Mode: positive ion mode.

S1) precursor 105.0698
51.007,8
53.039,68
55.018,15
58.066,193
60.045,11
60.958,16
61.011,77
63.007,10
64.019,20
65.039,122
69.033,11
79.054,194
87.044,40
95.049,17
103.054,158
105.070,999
Ion formula C8H9+; adduct and structure open. Retention time: 7.9 min.

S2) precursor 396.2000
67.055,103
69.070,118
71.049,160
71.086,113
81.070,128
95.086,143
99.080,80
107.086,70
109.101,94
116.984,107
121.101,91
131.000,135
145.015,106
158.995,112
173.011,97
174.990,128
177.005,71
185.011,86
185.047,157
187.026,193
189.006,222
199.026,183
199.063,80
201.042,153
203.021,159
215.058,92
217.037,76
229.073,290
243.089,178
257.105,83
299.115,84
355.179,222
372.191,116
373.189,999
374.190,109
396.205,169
Small ions: 121.101 C9H13+, 109.101 C8H13+, 107.086 C8H11+, 99.080 C6H11O+, 95.086 C7H11+, 81.070 C6H9+, 71.086 C5H11+, 71.049 C4H7O+, 69.070 C5H9+, 67.055 C5H7+. Retention time: 7.9 min.

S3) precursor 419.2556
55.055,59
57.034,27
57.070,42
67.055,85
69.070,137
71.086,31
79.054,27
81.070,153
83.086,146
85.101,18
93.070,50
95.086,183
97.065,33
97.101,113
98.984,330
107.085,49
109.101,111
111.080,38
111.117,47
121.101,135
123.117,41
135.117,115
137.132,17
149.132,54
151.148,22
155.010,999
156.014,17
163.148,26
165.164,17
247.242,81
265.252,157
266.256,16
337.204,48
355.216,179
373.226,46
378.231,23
[M+H]+ of C21H39O6P; a weak lead is CPA(18:1(9Z)/0:0), CCCCCCCCC=CCCCCCCCC(=O)OCC1COP(=O)(O)O1 or something close to it. Likely class: Glycerophospholipids. (p = 0.50). Retention time: 7.9 min.
Peaks:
  m/z 55.055 C4H7+
  m/z 57.070 C4H9+
  m/z 67.055 C5H7+
  m/z 69.070 C5H9+
  m/z 81.070 C6H9+
  m/z 83.086 C6H11+
  m/z 93.070 C7H9+
  m/z 95.086 C7H11+
  m/z 97.101 C7H13+
  m/z 98.984 H4O4P+
  m/z 107.085 C8H11+
  m/z 109.101 C8H13+
  m/z 111.117 C8H15+
  m/z 121.101 C9H13+
  m/z 123.117 C9H15+
  m/z 135.117 C10H15+
  m/z 149.132 C11H17+
  m/z 155.010 C3H8O5P+
  m/z 247.242 C18H31+
  m/z 265.252 C18H33O+

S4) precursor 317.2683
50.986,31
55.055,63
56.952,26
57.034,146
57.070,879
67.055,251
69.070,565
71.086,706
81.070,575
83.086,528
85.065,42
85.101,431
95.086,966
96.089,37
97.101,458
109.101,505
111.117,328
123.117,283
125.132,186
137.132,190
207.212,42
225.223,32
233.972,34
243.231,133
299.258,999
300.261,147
A weak lead: MG 15:0, C18H36O4, [M+H]+. (p = 0.67). Retention time: 7.9 min.
Peaks:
  m/z 55.055 C4H7+
  m/z 57.034 C3H5O+
  m/z 57.070 C4H9+
  m/z 67.055 C5H7+
  m/z 69.070 C5H9+
  m/z 71.086 C5H11+
  m/z 81.070 C6H9+
  m/z 83.086 C6H11+
  m/z 85.065 C5H9O+
  m/z 85.101 C6H13+
  m/z 95.086 C7H11+
  m/z 97.101 C7H13+
  m/z 109.101 C8H13+
  m/z 111.117 C8H15+
  m/z 123.117 C9H15+
  m/z 125.132 C9H17+
  m/z 137.132 C10H17+
  m/z 243.231 C15H31O2+
  m/z 299.258 C18H35O3+

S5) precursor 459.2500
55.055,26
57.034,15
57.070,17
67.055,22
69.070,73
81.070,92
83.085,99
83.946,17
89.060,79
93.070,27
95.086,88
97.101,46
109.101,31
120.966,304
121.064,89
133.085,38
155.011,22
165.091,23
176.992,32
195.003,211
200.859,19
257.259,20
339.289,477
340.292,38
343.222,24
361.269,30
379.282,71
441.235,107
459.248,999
Ion formula C21H41NaO7P+; adduct and structure open. Retention time: 7.9 min.

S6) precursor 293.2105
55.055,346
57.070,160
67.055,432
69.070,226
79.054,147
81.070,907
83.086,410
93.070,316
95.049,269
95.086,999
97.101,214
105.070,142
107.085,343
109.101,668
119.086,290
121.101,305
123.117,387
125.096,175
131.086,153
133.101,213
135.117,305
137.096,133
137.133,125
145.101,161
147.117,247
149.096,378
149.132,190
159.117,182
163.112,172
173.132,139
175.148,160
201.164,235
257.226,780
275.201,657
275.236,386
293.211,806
Ion formula C18H29O3+; adduct and structure open. Likely class: Fatty Acyls. A better scan would help confirm this. (p = 0.92). Retention time: 7.9 min.
Peaks:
  m/z 55.055 C4H7+
  m/z 57.070 C4H9+
  m/z 67.055 C5H7+
  m/z 69.070 C5H9+
  m/z 79.054 C6H7+
  m/z 81.070 C6H9+
  m/z 83.086 C6H11+
  m/z 93.070 C7H9+
  m/z 95.049 C6H7O+
  m/z 95.086 C7H11+
  m/z 97.101 C7H13+
  m/z 105.070 C8H9+
  m/z 107.085 C8H11+
  m/z 109.101 C8H13+
  m/z 119.086 C9H11+
  m/z 121.101 C9H13+
  m/z 123.117 C9H15+
  m/z 125.096 C8H13O+
  m/z 131.086 C10H11+
  m/z 133.101 C10H13+
  m/z 135.117 C10H15+
  m/z 137.096 C9H13O+
  m/z 137.133 C10H17+
  m/z 145.101 C11H13+
  m/z 147.117 C11H15+
  m/z 149.096 C10H13O+
  m/z 149.132 C11H17+
  m/z 159.117 C12H15+
  m/z 163.112 C11H15O+
  m/z 173.132 C13H17+
  m/z 175.148 C13H19+
  m/z 201.164 C15H21+
  m/z 275.201 C18H27O2+
  m/z 293.211 C18H29O3+ precursor
Chance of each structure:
  10-OPDA, CCC=CCC1C=CC(=O)C1CCCCCCCC(=O)O as [M+H]+ (7%)
  8-(3-hydroxy-5-oxo-2-pent-2-enylcyclopentyl)octanoic acid, CCC=CCC1C(O)CC(=O)C1CCCCCCCC(=O)O as [M+H-H2O]+ (3%)
  not listed (90%)

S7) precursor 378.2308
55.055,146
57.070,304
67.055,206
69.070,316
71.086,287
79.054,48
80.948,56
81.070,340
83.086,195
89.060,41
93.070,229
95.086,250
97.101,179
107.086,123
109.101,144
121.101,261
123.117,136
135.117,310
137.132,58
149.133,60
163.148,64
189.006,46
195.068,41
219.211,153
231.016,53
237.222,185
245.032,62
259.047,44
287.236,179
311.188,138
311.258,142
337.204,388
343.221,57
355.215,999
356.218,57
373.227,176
Small ions: 163.148 C12H19+, 149.133 C11H17+, 137.132 C10H17+, 135.117 C10H15+, 123.117 C9H15+, 121.101 C9H13+, 109.101 C8H13+, 107.086 C8H11+, 97.101 C7H13+, 95.086 C7H11+, 93.070 C7H9+, 83.086 C6H11+, 81.070 C6H9+, 71.086 C5H11+, 69.070 C5H9+, 67.055 C5H7+, 57.070 C4H9+, 55.055 C4H7+. Retention time: 7.9 min.

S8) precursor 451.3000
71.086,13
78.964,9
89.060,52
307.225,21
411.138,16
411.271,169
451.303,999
Small ions: 89.060 C4H9O2+, 71.086 C5H11+. Often a marker: 89.060 (polyethylene glycol unit); isomers are possible. Retention time: 7.9 min.

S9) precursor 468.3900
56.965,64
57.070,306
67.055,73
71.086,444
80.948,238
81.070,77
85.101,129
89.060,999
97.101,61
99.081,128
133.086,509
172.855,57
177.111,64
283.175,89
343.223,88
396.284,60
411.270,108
[M+NH4]+ of C24H50O7; a weak lead is Hexaethylene glycol monododecyl ether, CCCCCCCCCCCCOCCOCCOCCOCCOCCOCCO or something close to it. Likely class: Organooxygen compounds. (p = 0.53). Retention time: 7.9 min.
Peaks:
  m/z 57.070 C4H9+
  m/z 67.055 C5H7+
  m/z 71.086 C5H11+
  m/z 81.070 C6H9+
  m/z 85.101 C6H13+
  m/z 97.101 C7H13+
  m/z 99.081 C6H11O+
  m/z 283.175 C12H27O7+
Chance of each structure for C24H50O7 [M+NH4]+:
  Hexaethylene glycol monododecyl ether, CCCCCCCCCCCCOCCOCCOCCOCCOCCOCCO (53%)
  not listed (47%)

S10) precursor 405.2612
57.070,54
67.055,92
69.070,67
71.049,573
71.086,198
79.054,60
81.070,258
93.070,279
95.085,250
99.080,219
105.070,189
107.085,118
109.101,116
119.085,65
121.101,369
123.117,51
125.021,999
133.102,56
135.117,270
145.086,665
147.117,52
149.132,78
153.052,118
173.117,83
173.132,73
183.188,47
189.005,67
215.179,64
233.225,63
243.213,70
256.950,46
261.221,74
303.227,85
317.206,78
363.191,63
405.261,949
Best ion formula, uncertain: C22H38NaO5+. (p = 0.55). Retention time: 7.9 min.
Peaks:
  m/z 57.070 C4H9+
  m/z 67.055 C5H7+
  m/z 69.070 C5H9+
  m/z 71.049 C4H7O+
  m/z 71.086 C5H11+
  m/z 79.054 C6H7+
  m/z 81.070 C6H9+
  m/z 93.070 C7H9+
  m/z 95.085 C7H11+
  m/z 99.080 C6H11O+
  m/z 105.070 C8H9+
  m/z 107.085 C8H11+
  m/z 109.101 C8H13+
  m/z 119.085 C9H11+
  m/z 121.101 C9H13+
  m/z 123.117 C9H15+
  m/z 125.021 C4H6NaO3+
  m/z 133.102 C10H13+
  m/z 135.117 C10H15+
  m/z 145.086 C7H13O3+
  m/z 147.117 C11H15+
  m/z 149.132 C11H17+
  m/z 153.052 C6H10NaO3+
  m/z 173.117 C9H17O3+
  m/z 173.132 C13H17+
  m/z 215.179 C16H23+
  m/z 261.221 C18H29O+
  m/z 405.261 C22H38NaO5+ precursor

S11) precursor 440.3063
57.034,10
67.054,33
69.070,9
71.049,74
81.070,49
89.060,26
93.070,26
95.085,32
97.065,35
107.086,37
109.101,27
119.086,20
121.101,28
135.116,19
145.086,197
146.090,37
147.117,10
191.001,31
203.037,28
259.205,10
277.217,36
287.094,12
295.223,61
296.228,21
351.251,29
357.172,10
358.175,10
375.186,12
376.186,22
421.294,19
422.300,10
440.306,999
Small ions: 147.117 C11H15+, 145.086 C7H13O3+, 135.116 C10H15+, 121.101 C9H13+, 119.086 C9H11+, 109.101 C8H13+, 107.086 C8H11+, 97.065 C6H9O+, 95.085 C7H11+, 93.070 C7H9+, 89.060 C4H9O2+, 81.070 C6H9+, 71.049 C4H7O+, 67.054 C5H7+. Retention time: 8.0 min.

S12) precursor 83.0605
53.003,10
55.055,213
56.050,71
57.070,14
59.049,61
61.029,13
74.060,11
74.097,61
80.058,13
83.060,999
C4H7N2+; most likely C4H6N2 as [M+H]+. No structure assigned. Retention time: 8.0 min.

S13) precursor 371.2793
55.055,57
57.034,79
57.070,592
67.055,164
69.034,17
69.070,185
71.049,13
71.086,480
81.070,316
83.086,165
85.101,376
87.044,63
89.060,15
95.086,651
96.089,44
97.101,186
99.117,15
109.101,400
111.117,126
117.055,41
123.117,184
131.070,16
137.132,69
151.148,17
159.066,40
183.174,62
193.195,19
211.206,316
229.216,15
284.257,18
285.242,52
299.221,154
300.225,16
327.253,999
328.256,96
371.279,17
Best ion formula, uncertain: C21H39O5+. Retention time: 8.0 min.
Peaks:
  m/z 55.055 C4H7+
  m/z 57.034 C3H5O+
  m/z 57.070 C4H9+
  m/z 67.055 C5H7+
  m/z 69.070 C5H9+
  m/z 71.086 C5H11+
  m/z 81.070 C6H9+
  m/z 83.086 C6H11+
  m/z 85.101 C6H13+
  m/z 87.044 C4H7O2+
  m/z 95.086 C7H11+
  m/z 97.101 C7H13+
  m/z 109.101 C8H13+
  m/z 111.117 C8H15+
  m/z 117.055 C5H9O3+
  m/z 123.117 C9H15+
  m/z 137.132 C10H17+
  m/z 183.174 C12H23O+
  m/z 211.206 C14H27O+
  m/z 285.242 C17H33O3+
  m/z 299.221 C17H31O4+
  m/z 327.253 C19H35O4+
  m/z 371.279 C21H39O5+ precursor

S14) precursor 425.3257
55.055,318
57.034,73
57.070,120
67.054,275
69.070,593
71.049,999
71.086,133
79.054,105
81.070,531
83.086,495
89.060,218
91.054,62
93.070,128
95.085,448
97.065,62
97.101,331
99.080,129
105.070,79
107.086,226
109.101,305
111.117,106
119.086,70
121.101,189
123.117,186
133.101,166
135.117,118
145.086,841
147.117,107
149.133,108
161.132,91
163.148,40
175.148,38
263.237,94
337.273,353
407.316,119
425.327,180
Best ion formula, uncertain: C25H45O5+. Retention time: 8.0 min.
Peaks:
  m/z 55.055 C4H7+
  m/z 57.034 C3H5O+
  m/z 57.070 C4H9+
  m/z 67.054 C5H7+
  m/z 69.070 C5H9+
  m/z 71.049 C4H7O+
  m/z 71.086 C5H11+
  m/z 79.054 C6H7+
  m/z 81.070 C6H9+
  m/z 83.086 C6H11+
  m/z 91.054 C7H7+
  m/z 93.070 C7H9+
  m/z 95.085 C7H11+
  m/z 97.065 C6H9O+
  m/z 97.101 C7H13+
  m/z 99.080 C6H11O+
  m/z 105.070 C8H9+
  m/z 107.086 C8H11+
  m/z 109.101 C8H13+
  m/z 111.117 C8H15+
  m/z 119.086 C9H11+
  m/z 121.101 C9H13+
  m/z 123.117 C9H15+
  m/z 133.101 C10H13+
  m/z 135.117 C10H15+
  m/z 145.086 C7H13O3+
  m/z 147.117 C11H15+
  m/z 149.133 C11H17+
  m/z 161.132 C12H17+
  m/z 163.148 C12H19+
  m/z 263.237 C18H31O+
  m/z 337.273 C21H37O3+
  m/z 407.316 C25H43O4+
  m/z 425.327 C25H45O5+ precursor

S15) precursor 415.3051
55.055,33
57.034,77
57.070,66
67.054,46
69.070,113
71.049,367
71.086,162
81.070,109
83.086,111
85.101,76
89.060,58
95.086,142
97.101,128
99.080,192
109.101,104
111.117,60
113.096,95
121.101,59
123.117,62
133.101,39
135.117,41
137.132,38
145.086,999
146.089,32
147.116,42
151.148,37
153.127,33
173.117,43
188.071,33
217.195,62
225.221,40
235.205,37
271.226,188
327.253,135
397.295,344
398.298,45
Best ion formula, uncertain: C23H43O6+. Retention time: 8.0 min.
Peaks:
  m/z 57.034 C3H5O+
  m/z 57.070 C4H9+
  m/z 67.054 C5H7+
  m/z 69.070 C5H9+
  m/z 71.049 C4H7O+
  m/z 71.086 C5H11+
  m/z 81.070 C6H9+
  m/z 83.086 C6H11+
  m/z 85.101 C6H13+
  m/z 95.086 C7H11+
  m/z 97.101 C7H13+
  m/z 99.080 C6H11O+
  m/z 109.101 C8H13+
  m/z 111.117 C8H15+
  m/z 113.096 C7H13O+
  m/z 121.101 C9H13+
  m/z 123.117 C9H15+
  m/z 135.117 C10H15+
  m/z 145.086 C7H13O3+
  m/z 147.116 C11H15+
  m/z 173.117 C9H17O3+
  m/z 217.195 C16H25+
  m/z 271.226 C16H31O3+
  m/z 327.253 C19H35O4+
  m/z 397.295 C23H41O5+

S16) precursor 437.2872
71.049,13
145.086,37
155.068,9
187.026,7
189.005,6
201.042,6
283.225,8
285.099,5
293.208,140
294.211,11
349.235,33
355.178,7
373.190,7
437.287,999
Best ion formula, uncertain: C23H42NaO6+. Retention time: 8.0 min.
Peaks:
  m/z 71.049 C4H7O+
  m/z 145.086 C7H13O3+
  m/z 155.068 C6H12NaO3+
  m/z 283.225 C15H32NaO3+
  m/z 293.208 C16H30NaO3+
  m/z 349.235 C19H34NaO4+
  m/z 437.287 C23H42NaO6+ precursor

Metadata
Source given for the study: food fermentation metagenome
Mass spectrometer: Q Exactive
Preparation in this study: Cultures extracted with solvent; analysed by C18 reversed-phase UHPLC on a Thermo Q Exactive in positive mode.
Method: C18 RP-UHPLC positive, Q Exactive
Title: cheese cultures - Jan 2018
Keywords: cheese, bacteria, fungi, untargeted
MassIVE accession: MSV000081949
